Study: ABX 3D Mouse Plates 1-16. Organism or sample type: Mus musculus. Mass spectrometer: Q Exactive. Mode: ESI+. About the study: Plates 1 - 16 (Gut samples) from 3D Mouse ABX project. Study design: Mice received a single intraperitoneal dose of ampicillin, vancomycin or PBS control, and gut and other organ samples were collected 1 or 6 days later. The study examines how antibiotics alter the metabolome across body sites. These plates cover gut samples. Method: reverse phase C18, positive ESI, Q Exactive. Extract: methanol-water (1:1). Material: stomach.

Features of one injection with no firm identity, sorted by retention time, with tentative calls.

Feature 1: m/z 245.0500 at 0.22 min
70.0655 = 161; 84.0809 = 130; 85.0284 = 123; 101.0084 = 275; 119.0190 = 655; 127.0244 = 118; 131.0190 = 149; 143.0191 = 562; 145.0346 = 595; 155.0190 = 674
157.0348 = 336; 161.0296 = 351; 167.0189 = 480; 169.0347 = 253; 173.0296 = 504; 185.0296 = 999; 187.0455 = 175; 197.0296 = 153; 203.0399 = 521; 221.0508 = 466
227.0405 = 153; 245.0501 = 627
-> Mass differences fit H2O to 227.0405, C2H2O to 203.0399, C2H4O2 to 185.0296. No formula scored well. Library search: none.

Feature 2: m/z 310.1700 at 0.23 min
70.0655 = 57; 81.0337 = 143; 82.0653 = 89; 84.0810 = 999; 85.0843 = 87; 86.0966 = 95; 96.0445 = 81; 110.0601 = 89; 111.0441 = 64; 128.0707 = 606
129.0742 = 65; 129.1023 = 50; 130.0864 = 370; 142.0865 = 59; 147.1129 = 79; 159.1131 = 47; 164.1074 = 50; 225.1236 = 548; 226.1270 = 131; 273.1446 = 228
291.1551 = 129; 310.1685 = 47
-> Low-mass fragments fit 164.1074 C10H14NO+, 130.0864 C6H12NO2+, 110.0601 C6H8NO+, 96.0445 C5H6NO+, 86.0966 C5H12N+, 84.0810 C5H10N+, 82.0653 C5H8N+, 81.0337 C5H5O+, 70.0655 C4H8N+. Possible markers: 84.0810 (lysine or pipecolate immonium). No formula scored well. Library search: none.

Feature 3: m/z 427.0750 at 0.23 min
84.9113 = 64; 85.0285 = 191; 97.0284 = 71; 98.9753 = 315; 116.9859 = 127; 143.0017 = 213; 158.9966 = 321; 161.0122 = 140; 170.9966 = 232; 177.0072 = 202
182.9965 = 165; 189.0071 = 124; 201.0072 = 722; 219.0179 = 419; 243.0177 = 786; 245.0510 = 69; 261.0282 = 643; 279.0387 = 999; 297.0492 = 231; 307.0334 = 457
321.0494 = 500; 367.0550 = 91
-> Reads as metal adduct ion. (p = 0.58)

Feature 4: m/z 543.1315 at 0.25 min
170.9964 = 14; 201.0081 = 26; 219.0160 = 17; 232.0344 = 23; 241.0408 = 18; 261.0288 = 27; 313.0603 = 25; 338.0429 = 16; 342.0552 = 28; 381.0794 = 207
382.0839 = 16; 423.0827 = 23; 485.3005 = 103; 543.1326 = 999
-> Ion C21H28NaO15+, likely [M+Na]+ of C21H28O15; structure open. A better scan would help confirm this. (p = 0.88).
Fragment ions: 232.0344 = C10H9NaO5+• | 342.0552 = C12H15NaO10+• | 381.0794 = C15H18NaO10+ | 543.1326 = C21H28NaO15+ precursor

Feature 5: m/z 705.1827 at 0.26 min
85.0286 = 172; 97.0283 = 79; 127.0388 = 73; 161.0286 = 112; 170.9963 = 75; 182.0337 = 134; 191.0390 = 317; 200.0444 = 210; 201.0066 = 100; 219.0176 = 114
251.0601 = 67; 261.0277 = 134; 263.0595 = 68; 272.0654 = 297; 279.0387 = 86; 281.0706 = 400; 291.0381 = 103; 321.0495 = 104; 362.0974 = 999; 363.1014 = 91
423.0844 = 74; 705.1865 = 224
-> Ion C27H38NaO20+, likely [M+Na]+ of C27H38O20; structure open. A better scan would help confirm this. (p = 0.89).
Fragment ions: 85.0286 = C4H5O2+ | 97.0283 = C5H5O2+ | 127.0388 = C6H7O3+ | 182.0337 = C10H7NaO2+• | 200.0444 = C10H9NaO3+• | 272.0654 = C13H13NaO5+• | 362.0974 = C16H19NaO8+• | 705.1865 = C27H38NaO20+ precursor

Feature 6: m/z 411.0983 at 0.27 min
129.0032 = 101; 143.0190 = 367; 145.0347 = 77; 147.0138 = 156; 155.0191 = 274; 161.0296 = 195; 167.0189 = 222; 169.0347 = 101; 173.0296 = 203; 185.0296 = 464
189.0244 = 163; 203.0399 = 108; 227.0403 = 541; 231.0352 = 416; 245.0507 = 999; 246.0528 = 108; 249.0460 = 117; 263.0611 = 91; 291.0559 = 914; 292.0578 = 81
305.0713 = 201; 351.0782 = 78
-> Mass differences fit C6H10O5 to 249.0460, C6H12O6 to 231.0352. No formula scored well. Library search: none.

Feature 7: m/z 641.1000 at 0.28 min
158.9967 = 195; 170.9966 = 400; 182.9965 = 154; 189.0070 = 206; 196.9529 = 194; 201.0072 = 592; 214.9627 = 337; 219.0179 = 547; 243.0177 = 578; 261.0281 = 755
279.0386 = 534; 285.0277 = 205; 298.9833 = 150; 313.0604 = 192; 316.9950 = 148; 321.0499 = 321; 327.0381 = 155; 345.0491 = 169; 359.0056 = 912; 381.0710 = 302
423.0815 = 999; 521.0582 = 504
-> Mass differences fit C12H20O10 to 316.9950. Formula candidates: C21H32NaO17P2+ (score 0.34, explains 100%). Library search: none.

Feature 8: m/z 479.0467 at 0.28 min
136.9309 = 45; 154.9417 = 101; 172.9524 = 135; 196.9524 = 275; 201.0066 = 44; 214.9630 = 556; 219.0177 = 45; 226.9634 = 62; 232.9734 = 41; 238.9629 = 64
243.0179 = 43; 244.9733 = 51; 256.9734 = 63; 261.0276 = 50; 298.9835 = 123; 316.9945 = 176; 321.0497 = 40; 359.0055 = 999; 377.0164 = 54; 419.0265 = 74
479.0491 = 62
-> Reads as inorganic or metal-containing ion. A better scan would help confirm this. (p = 0.76)
